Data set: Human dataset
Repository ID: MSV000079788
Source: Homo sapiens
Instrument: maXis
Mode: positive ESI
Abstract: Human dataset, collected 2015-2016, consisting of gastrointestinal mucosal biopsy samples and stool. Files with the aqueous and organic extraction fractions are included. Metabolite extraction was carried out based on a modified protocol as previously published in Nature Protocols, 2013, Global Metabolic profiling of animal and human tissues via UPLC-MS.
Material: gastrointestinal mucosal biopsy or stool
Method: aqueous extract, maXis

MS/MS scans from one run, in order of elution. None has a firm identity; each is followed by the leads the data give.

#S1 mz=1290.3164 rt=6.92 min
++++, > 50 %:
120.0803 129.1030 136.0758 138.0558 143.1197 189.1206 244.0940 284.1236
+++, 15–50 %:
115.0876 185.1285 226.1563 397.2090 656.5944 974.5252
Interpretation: Not annotated.

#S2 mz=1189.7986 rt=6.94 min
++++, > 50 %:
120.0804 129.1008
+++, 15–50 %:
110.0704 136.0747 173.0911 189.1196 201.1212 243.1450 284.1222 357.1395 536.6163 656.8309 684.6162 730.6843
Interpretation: Not annotated.

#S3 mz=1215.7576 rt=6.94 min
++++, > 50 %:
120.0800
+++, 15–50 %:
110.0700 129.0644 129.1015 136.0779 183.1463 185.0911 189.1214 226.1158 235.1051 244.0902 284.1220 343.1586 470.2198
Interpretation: Unassigned.

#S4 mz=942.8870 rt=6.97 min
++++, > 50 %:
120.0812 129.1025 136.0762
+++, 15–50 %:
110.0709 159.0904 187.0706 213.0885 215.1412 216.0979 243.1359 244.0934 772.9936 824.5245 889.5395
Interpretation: Small ions: 136.0762 C8H10NO+. Possible markers: 136.0762 (tyrosine immonium).

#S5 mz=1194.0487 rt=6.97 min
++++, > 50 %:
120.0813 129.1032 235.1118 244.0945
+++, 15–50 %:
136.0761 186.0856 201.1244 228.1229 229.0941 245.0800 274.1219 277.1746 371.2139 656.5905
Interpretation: Small ions: 136.0761 C8H10NO+. Possible markers: 136.0761 (tyrosine immonium).

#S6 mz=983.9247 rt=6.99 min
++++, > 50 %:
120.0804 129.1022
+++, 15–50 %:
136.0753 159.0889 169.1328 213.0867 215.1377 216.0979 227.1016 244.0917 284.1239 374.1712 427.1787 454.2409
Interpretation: Unknown.

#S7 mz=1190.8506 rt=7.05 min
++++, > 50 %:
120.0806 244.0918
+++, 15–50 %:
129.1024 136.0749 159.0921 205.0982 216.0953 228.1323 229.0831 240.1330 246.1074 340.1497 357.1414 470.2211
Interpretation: No confident match or formula.

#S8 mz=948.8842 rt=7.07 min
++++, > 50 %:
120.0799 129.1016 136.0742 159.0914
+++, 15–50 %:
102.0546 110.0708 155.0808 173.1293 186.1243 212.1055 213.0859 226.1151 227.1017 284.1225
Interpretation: Small ions: 102.0546 C4H8NO2+.
